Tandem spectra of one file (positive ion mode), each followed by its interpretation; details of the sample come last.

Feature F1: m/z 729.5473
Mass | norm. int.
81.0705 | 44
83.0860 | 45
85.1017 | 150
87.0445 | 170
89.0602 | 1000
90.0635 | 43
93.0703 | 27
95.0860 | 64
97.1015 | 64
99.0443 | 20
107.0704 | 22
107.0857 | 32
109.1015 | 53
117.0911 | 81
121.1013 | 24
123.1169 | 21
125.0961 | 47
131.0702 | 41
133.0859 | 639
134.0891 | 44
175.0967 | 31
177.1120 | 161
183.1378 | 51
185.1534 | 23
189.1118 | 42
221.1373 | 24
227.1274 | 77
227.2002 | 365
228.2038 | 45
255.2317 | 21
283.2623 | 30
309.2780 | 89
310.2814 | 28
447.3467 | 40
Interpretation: Ion formula probably C36H77N2O12+. This ion alone may not settle the call. Observed at 5.5 min.
Fragment ions: 81.0705: C6H9+; 83.0860: C6H11+; 85.1017: C6H13+; 87.0445: C4H7O2+; 89.0602: C4H9O2+; 95.0860: C7H11+; 97.1015: C7H13+; 109.1015: C8H13+; 117.0911: C6H13O2+; 125.0961: C8H13O+; 131.0702: C6H11O3+; 183.1378: C11H19O2+; 189.1118: C9H17O4+; 227.1274: C12H19O4+; 227.2002: C14H27O2+; 309.2780: C20H37O2+

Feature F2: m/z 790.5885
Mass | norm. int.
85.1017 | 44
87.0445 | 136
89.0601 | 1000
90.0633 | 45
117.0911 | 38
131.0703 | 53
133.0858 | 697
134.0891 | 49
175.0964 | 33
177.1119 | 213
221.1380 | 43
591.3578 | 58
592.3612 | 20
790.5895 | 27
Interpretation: C39H84NO14+; most likely C39H80O14 as [M+NH4]+. No structure assigned. Likely class: Organooxygen compounds. Observed at 5.5 min.
Fragment ions: 85.1017: C6H13+; 87.0445: C4H7O2+; 89.0601: C4H9O2+; 131.0703: C6H11O3+; 221.1380: C10H21O5+; 591.3578: C26H55O14+ (C13H29N lost); 790.5895: C39H84NO14+ precursor
Chance of each structure for C39H80O14 [M+NH4]+: CCCCCCCCCCCCCOCCOCCOCCOCCOCCOCCOCCOCCOCCOCCOCCOCCOCCO (0.30); CCCCCCCCCCCC(C)OCCOCCOCCOCCOCCOCCOCCOCCOCCOCCOCCOCCOCCO (in silico) (0.04); CC(C)CCCCCCCCCCOCCOCCOCCOCCOCCOCCOCCOCCOCCOCCOCCOCCOCCO (0.04); not listed (0.62)

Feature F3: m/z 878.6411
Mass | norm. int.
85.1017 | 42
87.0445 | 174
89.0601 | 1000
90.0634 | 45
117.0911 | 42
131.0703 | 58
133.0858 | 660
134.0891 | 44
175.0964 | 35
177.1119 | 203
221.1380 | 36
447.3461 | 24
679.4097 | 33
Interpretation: Ion formula probably C43H92NO16+. Observed at 5.5 min.
Fragment ions: 85.1017: C6H13+; 87.0445: C4H7O2+; 89.0601: C4H9O2+; 117.0911: C6H13O2+; 131.0703: C6H11O3+
Chance of each structure for C43H88O16 [M+NH4]+: CCCCCCCCCCCCCOCCOCCOCCOCCOCCOCCOCCOCCOCCOCCOCCOCCOCCOCCOCCO (0.34); not listed (0.66)

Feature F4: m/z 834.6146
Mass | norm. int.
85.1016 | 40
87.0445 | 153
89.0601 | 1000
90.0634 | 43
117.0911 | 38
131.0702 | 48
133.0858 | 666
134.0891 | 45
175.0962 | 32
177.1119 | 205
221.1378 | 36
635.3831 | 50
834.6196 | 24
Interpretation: Tentatively CCCCCCCCCCCCCOCCOCCOCCOCCOCCOCCOCCOCCOCCOCCOCCOCCOCCOCCO or a related isomer (C41H84O15, [M+NH4]+). Likely class: Organooxygen compounds. Observed at 5.6 min.
Fragment ions: 87.0445: C4H7O2+; 89.0601: C4H9O2+; 131.0702: C6H11O3+; 635.3831: C28H59O15+ (C13H29N lost); 834.6196: C41H88NO15+ precursor
Chance of each structure for C41H84O15 [M+NH4]+: CCCCCCCCCCCCCOCCOCCOCCOCCOCCOCCOCCOCCOCCOCCOCCOCCOCCOCCO (0.37); CC(C)CCCCCCCCCCOCCOCCOCCOCCOCCOCCOCCOCCOCCOCCOCCOCCOCCOCCO (0.05); not listed (0.58)

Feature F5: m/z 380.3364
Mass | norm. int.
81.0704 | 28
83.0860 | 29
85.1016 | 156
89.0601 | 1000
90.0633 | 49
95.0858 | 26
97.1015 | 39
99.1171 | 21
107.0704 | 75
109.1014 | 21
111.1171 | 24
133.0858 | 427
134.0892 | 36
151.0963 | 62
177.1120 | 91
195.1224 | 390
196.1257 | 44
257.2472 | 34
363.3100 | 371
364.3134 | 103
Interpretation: Likely 3,6,9,12-Tetraoxatetracosan-1-ol, CCCCCCCCCCCCOCCOCCOCCOCCO or a close isomer (C20H42O5, [M+NH4]+). Likely class: Organooxygen compounds. Observed at 5.6 min.
Fragment ions: 85.1016: C6H13+; 107.0704: C4H11O3+; 151.0963: C6H15O4+; 195.1224: C8H19O5+ (C12H27N lost); 363.3100: C20H43O5+ (NH3 lost)
Chance of each structure for C20H42O5 [M+NH4]+: 3,6,9,12-Tetraoxatetracosan-1-ol, CCCCCCCCCCCCOCCOCCOCCOCCO (0.82); 2-[2-[2-[2-(3-methylundecoxy)ethoxy]ethoxy]ethoxy]ethanol, CCCCCCCCC(C)CCOCCOCCOCCOCCO (0.06); not listed (0.12)

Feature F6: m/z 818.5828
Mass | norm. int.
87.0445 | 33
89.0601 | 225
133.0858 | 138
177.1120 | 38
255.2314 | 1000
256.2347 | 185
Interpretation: Likely CCCCCCCCCCCCCC(=O)OCCOCCOCCOCCOCCOCCOCCOCCOCCOCCOCCOCCOCCO or a close isomer (C40H80O15, [M+NH4]+). Likely class: Fatty Acyls. Observed at 5.6 min.
Fragment ions: 89.0601: C4H9O2+; 255.2314: C16H31O2+
Chance of each structure for C40H80O15 [M+NH4]+: CCCCCCCCCCCCCC(=O)OCCOCCOCCOCCOCCOCCOCCOCCOCCOCCOCCOCCOCCO (0.78); not listed (0.22)

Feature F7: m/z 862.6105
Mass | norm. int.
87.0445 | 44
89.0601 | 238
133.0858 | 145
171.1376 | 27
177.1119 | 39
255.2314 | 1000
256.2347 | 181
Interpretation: Likely CCCCCCCCCCCCCC(=O)OCCOCCOCCOCCOCCOCCOCCOCCOCCOCCOCCOCCOCCOCCO or a close isomer (C42H84O16, [M+NH4]+). Likely class: Fatty Acyls. Observed at 5.6 min.
Fragment ions: 87.0445: C4H7O2+; 89.0601: C4H9O2+; 255.2314: C16H31O2+
Chance of each structure for C42H84O16 [M+NH4]+: CCCCCCCCCCCCCC(=O)OCCOCCOCCOCCOCCOCCOCCOCCOCCOCCOCCOCCOCCOCCO (0.77); not listed (0.23)

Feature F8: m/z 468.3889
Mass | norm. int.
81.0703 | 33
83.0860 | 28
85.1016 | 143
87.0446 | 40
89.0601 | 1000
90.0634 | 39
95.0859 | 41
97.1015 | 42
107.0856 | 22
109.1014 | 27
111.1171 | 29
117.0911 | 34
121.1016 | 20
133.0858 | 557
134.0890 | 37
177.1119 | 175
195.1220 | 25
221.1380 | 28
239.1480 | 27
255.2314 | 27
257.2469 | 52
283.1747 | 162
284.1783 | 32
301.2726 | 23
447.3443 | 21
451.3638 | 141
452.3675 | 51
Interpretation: C24H54NO7+; most likely C24H50O7 as [M+NH4]+. No structure assigned. Likely class: Organooxygen compounds. Observed at 5.6 min.
Fragment ions: 85.1016: C6H13+; 87.0446: C4H7O2+; 95.0859: C7H11+; 97.1015: C7H13+; 257.2469: C16H33O2+; 283.1747: C12H27O7+ (C12H27N lost); 451.3638: C24H51O7+ (NH3 lost)
Chance of each structure for C24H50O7 [M+NH4]+: Hexaethylene glycol monododecyl ether, CCCCCCCCCCCCOCCOCCOCCOCCOCCOCCO (0.38); CCCCCCCCCCC(C)OCCOCCOCCOCCOCCOCCO (in silico) (0.05); not listed (0.57)

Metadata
Listed for the study as a whole: Homo sapiens, environmental samples
Acquired on: Orbitrap (Q-Exactive)
Preparation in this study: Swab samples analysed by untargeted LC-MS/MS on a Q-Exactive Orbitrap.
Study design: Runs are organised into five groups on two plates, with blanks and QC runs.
Sample: material: swab
